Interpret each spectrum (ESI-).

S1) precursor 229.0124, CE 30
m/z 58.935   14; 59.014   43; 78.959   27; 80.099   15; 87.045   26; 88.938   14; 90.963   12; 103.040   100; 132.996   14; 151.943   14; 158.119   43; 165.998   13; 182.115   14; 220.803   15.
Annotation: Ion C5H10O8P-, likely [M-H]- of C5H11O8P; structure open. A better scan would help confirm this. It comes off at 396 s.
Possible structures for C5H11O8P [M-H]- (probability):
  ribose 1-phosphate, O=P(O)(O)OC1OC(CO)C(O)C1O (0.10)
  Ribose 5-phosphate, O=P(O)(O)OCC1OC(O)C(O)C1O (0.06)
  O=P(O)(O)OCC1(O)OC(O)CC1O (0.04)
  beta-Arabinose 1-phosphate, O=P(O)(O)OC1OCC(O)C(O)C1O (0.04)
  Ribulose 5-phosphate, O=C(CO)C(O)C(O)COP(=O)(O)O (0.04)
  not listed (0.72)
Peak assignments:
  59.014 C2H3O2-
  78.959 O3P-
  87.045 C4H7O2-
  103.040 C4H7O3-

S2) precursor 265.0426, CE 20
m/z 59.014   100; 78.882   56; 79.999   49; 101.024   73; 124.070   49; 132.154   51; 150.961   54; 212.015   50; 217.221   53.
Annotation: Likely inorganic or metal-containing ion. A better scan would help confirm this. It comes off at 397 s.

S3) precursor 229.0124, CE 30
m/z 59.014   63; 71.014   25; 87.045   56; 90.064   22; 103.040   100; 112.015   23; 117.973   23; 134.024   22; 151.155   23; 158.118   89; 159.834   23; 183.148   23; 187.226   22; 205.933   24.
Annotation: Composition C5H10O8P-; not identified further. A better scan would help confirm this. Some main peaks are unassigned, so the spectrum may be mixed. It comes off at 398 s.

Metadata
Organism: Mus musculus
MS platform: Thermo Scientific Orbitrap Fusion
Preparation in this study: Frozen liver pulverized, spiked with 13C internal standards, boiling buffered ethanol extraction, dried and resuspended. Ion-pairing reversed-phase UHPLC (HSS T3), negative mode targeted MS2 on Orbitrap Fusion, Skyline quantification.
Time: 2 days
Genotype: Gpd2 knockout
Method: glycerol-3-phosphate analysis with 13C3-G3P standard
Treatment: water (control)
Material: liver
Title: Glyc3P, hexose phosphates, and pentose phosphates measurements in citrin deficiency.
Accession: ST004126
